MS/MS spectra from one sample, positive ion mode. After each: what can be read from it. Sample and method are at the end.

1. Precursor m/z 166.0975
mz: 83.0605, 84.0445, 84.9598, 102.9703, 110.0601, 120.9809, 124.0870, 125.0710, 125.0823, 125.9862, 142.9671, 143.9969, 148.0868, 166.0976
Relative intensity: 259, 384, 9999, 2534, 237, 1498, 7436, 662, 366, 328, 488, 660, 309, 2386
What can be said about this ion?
Precursor loses C2H2O to 124.0870. Ion formula probably C8H12N3O+. The call may need more than this one scan. Some main peaks are unassigned, so the spectrum may be mixed. Elutes at 6.1 min.

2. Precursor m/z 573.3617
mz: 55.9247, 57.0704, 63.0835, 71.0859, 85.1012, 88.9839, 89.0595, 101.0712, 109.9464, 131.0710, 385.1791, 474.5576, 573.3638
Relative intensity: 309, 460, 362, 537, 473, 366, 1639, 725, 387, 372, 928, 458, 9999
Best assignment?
By mass alone: 101.0712 C4H9N2O+, 89.0595 C4H9O2+, 71.0859 C5H11+. Often a marker: 89.0595 (polyethylene glycol unit); isomers are possible. No confident formula. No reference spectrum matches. Elutes at 6.2 min.

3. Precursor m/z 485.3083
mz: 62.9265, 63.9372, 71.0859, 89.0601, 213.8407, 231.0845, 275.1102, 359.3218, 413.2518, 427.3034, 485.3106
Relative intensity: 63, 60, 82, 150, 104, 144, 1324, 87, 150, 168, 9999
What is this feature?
Main product ions: 427.3034 C22H44NaO6+, 413.2518 C20H38NaO7+, 275.1102 C10H20NaO7+, 231.0845 C8H16NaO6+, 89.0601 C4H9O2+, 71.0859 C5H11+. Ion C24H46NaO8+, likely [M+Na]+ of C24H46O8; structure open. Likely class: Carboxylic acids and derivatives. (p = 0.87). Elutes at 6.2 min.
Candidates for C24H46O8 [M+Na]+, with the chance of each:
- 0.21 CCCCCCCCCCCCCC(=O)OCCOCCOCCOCCOCC(=O)O (in silico)
- 0.79 none of these

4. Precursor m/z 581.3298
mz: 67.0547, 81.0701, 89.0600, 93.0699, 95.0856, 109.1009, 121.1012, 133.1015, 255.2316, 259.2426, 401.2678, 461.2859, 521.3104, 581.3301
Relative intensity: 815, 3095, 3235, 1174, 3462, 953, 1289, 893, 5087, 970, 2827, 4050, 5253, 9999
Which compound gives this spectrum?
Precursor loses C6H12O6 to 401.2678. Ion formula probably C29H50NaO10+. Elutes at 6.2 min.

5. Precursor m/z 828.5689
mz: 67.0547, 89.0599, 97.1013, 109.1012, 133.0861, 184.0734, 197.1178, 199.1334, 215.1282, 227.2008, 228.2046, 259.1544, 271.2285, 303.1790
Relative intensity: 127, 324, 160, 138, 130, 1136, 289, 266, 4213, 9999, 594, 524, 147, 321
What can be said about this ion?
Ion C41H82NO15+, likely [M+NH4]+ of C41H78O15; structure open. (p = 0.90). Elutes at 6.3 min.
Candidates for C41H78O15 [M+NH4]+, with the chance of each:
- 0.15 CCCCCCCCCCCC(=O)OCCOCCOCCOCCOCCOCCOCCOCCOCCOCCOC(=O)CCCCCCCC(=O)O (in silico)
- 0.85 none of these

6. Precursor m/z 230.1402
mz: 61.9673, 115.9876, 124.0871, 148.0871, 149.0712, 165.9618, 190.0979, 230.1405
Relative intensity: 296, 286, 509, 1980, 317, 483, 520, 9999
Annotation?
Ion C12H16N5+, likely [M+H]+ of C12H15N5; structure open. A better scan would help confirm this. (p = 0.74). Elutes at 6.3 min.

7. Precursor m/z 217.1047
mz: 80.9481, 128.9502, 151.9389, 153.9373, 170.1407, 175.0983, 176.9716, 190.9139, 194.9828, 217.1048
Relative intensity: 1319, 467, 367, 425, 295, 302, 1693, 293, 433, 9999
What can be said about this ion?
Likely inorganic or metal-containing ion. (p = 0.80). Elutes at 6.3 min.

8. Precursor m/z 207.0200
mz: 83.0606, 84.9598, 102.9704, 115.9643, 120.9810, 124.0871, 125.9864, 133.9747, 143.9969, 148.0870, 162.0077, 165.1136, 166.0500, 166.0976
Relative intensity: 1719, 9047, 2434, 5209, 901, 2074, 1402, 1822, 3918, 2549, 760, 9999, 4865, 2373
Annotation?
Probably not a sample metabolite as such: calcium adduct ion, CaC8H9NO3+. (p = 0.66). Elutes at 6.3 min.

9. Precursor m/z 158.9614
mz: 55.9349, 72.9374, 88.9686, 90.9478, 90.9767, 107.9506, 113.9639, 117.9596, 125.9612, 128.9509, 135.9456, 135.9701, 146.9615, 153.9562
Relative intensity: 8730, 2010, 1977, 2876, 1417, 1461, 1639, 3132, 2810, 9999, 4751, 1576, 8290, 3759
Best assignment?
Likely inorganic or metal-containing ion. (p = 0.80). Elutes at 6.3 min.

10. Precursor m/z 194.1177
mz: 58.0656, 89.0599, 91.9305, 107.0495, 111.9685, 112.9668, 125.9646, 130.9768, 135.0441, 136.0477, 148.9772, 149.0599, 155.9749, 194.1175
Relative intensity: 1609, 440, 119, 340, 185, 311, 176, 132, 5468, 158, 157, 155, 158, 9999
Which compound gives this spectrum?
Precursor loses C3H9N to 135.0441. Ion C11H16NO2+, likely [M]+ of C11H16NO2; structure open. (p = 0.87). Elutes at 6.3 min.
Candidates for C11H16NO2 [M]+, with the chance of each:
- 0.52 (4-carboxyphenyl)methyl-trimethylazanium, C[N+](C)(C)Cc1ccc(C(=O)O)cc1
- 0.06 (3-carboxyphenyl)methyl-trimethylazanium, C[N+](C)(C)Cc1cccc(C(=O)O)c1
- 0.42 none of these

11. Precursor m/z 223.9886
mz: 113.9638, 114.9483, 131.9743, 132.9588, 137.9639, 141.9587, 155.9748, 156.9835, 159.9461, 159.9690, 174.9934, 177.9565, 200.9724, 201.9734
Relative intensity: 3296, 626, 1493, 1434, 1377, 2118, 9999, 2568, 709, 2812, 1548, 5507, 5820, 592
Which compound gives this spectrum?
Likely inorganic or metal-containing ion. (p = 0.80). Elutes at 6.4 min.

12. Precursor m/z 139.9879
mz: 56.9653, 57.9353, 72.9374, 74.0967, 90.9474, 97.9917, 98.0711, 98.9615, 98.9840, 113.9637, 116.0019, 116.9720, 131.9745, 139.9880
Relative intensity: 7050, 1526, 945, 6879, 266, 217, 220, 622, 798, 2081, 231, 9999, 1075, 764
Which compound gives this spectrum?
Likely inorganic or metal-containing ion. (p = 0.80). Elutes at 6.4 min.

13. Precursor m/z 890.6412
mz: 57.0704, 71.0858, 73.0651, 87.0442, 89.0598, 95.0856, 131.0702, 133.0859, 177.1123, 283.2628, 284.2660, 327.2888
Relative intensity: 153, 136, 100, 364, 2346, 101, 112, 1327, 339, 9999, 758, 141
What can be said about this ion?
Fragments: 283.2628 C18H35O2+, 133.0859 C6H13O3+, 89.0598 C4H9O2+. [M+NH4]+ of C44H88O16; probably CCCCCCCCCCCCCCCC(=O)OCCOCCOCCOCCOCCOCCOCCOCCOCCOCCOCCOCCOCCOCCO or a near isomer. (p = 0.73). Elutes at 6.5 min.
Candidates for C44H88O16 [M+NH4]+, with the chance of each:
- 0.73 CCCCCCCCCCCCCCCC(=O)OCCOCCOCCOCCOCCOCCOCCOCCOCCOCCOCCOCCOCCOCCO
- 0.27 none of these

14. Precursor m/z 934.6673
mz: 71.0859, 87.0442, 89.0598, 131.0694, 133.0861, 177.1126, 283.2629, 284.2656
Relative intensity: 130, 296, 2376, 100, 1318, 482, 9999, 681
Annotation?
[M+NH4]+ of C46H92O17; probably CCCCCCCCCCCCCCCC(=O)OCCOCCOCCOCCOCCOCCOCCOCCOCCOCCOCCOCCOCCOCCOCCO or a near isomer. Likely class: Fatty Acyls. (p = 0.71). Elutes at 6.5 min.
Candidates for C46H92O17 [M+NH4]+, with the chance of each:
- 0.71 CCCCCCCCCCCCCCCC(=O)OCCOCCOCCOCCOCCOCCOCCOCCOCCOCCOCCOCCOCCOCCOCCO
- 0.29 none of these

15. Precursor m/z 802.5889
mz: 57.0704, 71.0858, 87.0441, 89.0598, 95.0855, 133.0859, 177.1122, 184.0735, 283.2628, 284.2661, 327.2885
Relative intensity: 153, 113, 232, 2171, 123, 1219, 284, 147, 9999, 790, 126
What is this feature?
Fragments: 283.2628 C18H35O2+, 133.0859 C6H13O3+, 89.0598 C4H9O2+. [M+NH4]+ of C40H80O14; probably CCCCCCCCCCCCCCCC(=O)OCCOCCOCCOCCOCCOCCOCCOCCOCCOCCOCCOCCO or a near isomer. (p = 0.72). Elutes at 6.5 min.
Candidates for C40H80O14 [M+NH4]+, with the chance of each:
- 0.72 CCCCCCCCCCCCCCCC(=O)OCCOCCOCCOCCOCCOCCOCCOCCOCCOCCOCCOCCO
- 0.28 none of these

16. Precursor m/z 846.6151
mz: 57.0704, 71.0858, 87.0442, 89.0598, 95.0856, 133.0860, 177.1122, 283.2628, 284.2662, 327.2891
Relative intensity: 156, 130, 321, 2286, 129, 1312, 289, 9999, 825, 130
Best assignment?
Fragments: 283.2628 C18H35O2+, 133.0860 C6H13O3+, 89.0598 C4H9O2+. [M+NH4]+ of C42H84O15; probably CCCCCCCCCCCCCCCC(=O)OCCOCCOCCOCCOCCOCCOCCOCCOCCOCCOCCOCCOCCO or a near isomer. Likely class: Fatty Acyls. (p = 0.74). Elutes at 6.5 min.
Candidates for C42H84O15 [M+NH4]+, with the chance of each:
- 0.74 CCCCCCCCCCCCCCCC(=O)OCCOCCOCCOCCOCCOCCOCCOCCOCCOCCOCCOCCOCCO
- 0.26 none of these

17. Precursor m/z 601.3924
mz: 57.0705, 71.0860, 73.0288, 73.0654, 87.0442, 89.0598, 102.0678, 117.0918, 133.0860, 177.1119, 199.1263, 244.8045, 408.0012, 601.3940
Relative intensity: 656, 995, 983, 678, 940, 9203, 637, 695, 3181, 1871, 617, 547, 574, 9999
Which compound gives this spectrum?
Ion formula probably C30H58NaO10+. (p = 0.59). Elutes at 6.5 min.
Candidates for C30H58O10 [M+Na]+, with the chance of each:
- 0.10 CCCCCCCCC=CCCCCCCCC(=O)OCC(O)COCC(O)COCC(O)COCC(O)CO
- 0.90 none of these

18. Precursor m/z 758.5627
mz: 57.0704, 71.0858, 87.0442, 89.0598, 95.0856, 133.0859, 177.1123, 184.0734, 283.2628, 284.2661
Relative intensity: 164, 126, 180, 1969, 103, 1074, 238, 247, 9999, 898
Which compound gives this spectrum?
Tentatively CCCCCCCCCCCCCCCC(=O)OCCOCCOCCOCCOCCOCCOCCOCCOCCOCCOCCO or a related isomer (C38H76O13, [M+NH4]+). (p = 0.68). Elutes at 6.5 min.
Candidates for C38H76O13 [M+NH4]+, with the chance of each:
- 0.68 CCCCCCCCCCCCCCCC(=O)OCCOCCOCCOCCOCCOCCOCCOCCOCCOCCOCCO
- 0.32 none of these

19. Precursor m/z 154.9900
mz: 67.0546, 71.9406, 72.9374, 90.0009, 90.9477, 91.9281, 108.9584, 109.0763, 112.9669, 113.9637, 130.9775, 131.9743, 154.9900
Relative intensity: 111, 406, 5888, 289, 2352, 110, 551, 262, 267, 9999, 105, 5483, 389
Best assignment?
Likely inorganic or metal-containing ion. (p = 0.80). Elutes at 6.5 min.

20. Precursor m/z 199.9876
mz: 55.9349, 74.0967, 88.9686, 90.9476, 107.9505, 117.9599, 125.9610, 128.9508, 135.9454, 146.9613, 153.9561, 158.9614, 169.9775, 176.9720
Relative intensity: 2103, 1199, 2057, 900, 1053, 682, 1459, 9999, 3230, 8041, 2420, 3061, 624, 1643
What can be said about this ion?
Likely inorganic or metal-containing ion. (p = 0.80). Elutes at 6.6 min.

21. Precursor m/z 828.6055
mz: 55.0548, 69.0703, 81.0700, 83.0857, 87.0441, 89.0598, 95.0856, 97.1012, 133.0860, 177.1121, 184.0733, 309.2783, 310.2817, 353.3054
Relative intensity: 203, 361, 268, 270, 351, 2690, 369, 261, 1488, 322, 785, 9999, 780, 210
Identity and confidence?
Tentatively CCCCCCCCC=CCCCCCCCC(=O)OCCOCCOCCOCCOCCOCCOCCOCCOCCOCCOCCOCCO or a related isomer (C42H82O14, [M+NH4]+). (p = 0.69). Elutes at 6.6 min.
Candidates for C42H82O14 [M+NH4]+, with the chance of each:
- 0.69 CCCCCCCCC=CCCCCCCCC(=O)OCCOCCOCCOCCOCCOCCOCCOCCOCCOCCOCCOCCO
- 0.31 none of these

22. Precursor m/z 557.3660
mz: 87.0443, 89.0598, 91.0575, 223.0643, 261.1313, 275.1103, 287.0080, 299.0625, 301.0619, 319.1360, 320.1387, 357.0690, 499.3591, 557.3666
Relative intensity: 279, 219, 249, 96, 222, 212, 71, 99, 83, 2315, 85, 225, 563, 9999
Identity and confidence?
Peaks explained: 319.1360 C12H24NaO8+, 261.1313 C10H22NaO6+, 87.0443 C4H7O2+. [M+Na]+ of C28H54O9; probably CCCCCCCCCCCCCCCC(=O)OCCOCCOCCOCCOCCOCC(=O)O or a near isomer. (p = 0.70). Elutes at 6.6 min.
Candidates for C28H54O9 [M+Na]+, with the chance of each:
- 0.70 CCCCCCCCCCCCCCCC(=O)OCCOCCOCCOCCOCCOCC(=O)O
- 0.30 none of these

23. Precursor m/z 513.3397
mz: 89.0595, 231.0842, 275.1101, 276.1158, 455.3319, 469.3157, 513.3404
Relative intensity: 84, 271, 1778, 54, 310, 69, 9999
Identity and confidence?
Fragments: 275.1101 C10H20NaO7+, 231.0842 C8H16NaO6+, 89.0595 C4H9O2+. [M+Na]+ of C26H50O8; probably CCCCCCCCCCCCCCCC(=O)OCCOCCOCCOCCOCC(=O)O or a near isomer. Likely class: Carboxylic acids and derivatives. (p = 0.77). Elutes at 6.6 min.
Candidates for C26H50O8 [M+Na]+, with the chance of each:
- 0.77 CCCCCCCCCCCCCCCC(=O)OCCOCCOCCOCCOCC(=O)O
- 0.23 none of these

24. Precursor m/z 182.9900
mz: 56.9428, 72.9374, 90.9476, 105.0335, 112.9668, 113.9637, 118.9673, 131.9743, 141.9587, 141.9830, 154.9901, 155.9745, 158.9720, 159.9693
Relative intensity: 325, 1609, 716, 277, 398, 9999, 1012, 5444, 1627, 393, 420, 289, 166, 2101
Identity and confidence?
Likely inorganic or metal-containing ion. (p = 0.80). Elutes at 6.6 min.

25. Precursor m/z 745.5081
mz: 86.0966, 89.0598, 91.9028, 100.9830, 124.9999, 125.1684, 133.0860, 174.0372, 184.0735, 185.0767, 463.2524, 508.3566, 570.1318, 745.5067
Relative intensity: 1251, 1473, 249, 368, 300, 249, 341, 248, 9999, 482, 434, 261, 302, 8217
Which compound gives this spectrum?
By mass alone: 89.0598 C4H9O2+, 86.0966 C5H12N+. Candidate ion formulas, none certain: C39H70N4NaO8+, score 0.12. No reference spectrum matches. Elutes at 6.6 min.

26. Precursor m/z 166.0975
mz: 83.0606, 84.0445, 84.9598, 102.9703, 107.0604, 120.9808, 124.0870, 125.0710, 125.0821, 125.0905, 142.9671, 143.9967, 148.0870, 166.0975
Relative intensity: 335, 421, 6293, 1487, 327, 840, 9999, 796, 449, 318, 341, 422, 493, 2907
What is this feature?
Precursor loses C2H2O to 124.0870. Ion formula probably C8H12N3O+. (p = 0.68). Elutes at 6.7 min.
Candidates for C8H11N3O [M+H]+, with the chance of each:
- 0.04 N-(4,6-dimethylpyrimidin-2-yl)acetamide, CC(=O)Nc1nc(C)cc(C)n1
- 0.03 1-(4,6-dimethyl-1,3,5-triazin-2-yl)propan-2-one, CC(=O)Cc1nc(C)nc(C)n1
- 0.03 N-(2,6-dimethylpyrimidin-4-yl)acetamide, CC(=O)Nc1cc(C)nc(C)n1 (in silico)
- 0.90 none of these

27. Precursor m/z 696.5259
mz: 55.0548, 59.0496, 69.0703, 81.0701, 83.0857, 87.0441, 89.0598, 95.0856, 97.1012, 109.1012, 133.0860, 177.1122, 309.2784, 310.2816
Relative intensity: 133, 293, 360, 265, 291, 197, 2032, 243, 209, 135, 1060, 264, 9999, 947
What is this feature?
Fragments: 309.2784 C20H37O2+, 133.0860 C6H13O3+, 89.0598 C4H9O2+. Tentatively CCCCCCCCC=CCCCCCCCC(=O)OCCOCCOCCOCCOCCOCCOCCOCCOCCO or a related isomer (C36H70O11, [M+NH4]+). (p = 0.65). Elutes at 6.7 min.
Candidates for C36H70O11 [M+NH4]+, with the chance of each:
- 0.65 CCCCCCCCC=CCCCCCCCC(=O)OCCOCCOCCOCCOCCOCCOCCOCCOCCO
- 0.35 none of these

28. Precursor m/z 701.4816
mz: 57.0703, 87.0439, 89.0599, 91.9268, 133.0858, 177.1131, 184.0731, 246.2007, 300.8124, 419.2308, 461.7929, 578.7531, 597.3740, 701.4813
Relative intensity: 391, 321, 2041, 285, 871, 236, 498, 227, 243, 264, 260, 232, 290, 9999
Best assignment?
Tentatively CCCCCCCCC=CCCCCCCCC(=O)OCCOCCOCCOCCOCCOCCOCCOCCOCCO or a related isomer (C36H70O11, [M+Na]+). Likely class: Fatty Acyls. Another ion of the same compound would help confirm this. (p = 0.60). Elutes at 6.7 min.

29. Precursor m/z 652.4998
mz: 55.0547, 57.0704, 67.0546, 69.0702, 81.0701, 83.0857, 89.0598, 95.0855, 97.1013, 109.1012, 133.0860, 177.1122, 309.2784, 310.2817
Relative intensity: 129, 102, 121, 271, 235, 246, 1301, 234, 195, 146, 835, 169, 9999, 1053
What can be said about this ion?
Tentatively CCCCCCCCC=CCCCCCCCC(=O)OCCOCCOCCOCCOCCOCCOCCOCCO or a related isomer (C34H66O10, [M+NH4]+). Likely class: Fatty Acyls. (p = 0.59). Elutes at 6.7 min.
Candidates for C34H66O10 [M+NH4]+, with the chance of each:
- 0.59 CCCCCCCCC=CCCCCCCCC(=O)OCCOCCOCCOCCOCCOCCOCCOCCO
- 0.41 none of these

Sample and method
Source given for the study: Homo sapiens
Acquired on: Q Exactive
Study design: Evaluation dataset for a computational Kendrick mass filter that removes oligomer (polymer) ions from mass spectra. Runs include plasma reference material, plasma spiked with polyethylene glycol or swab extract, and the polymer and swab extract alone.
Preparation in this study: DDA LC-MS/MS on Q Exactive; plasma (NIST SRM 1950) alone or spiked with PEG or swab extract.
Method: DDA, Q Exactive
Project: KendrickMassFilter EvaluationDataset PUBLIC
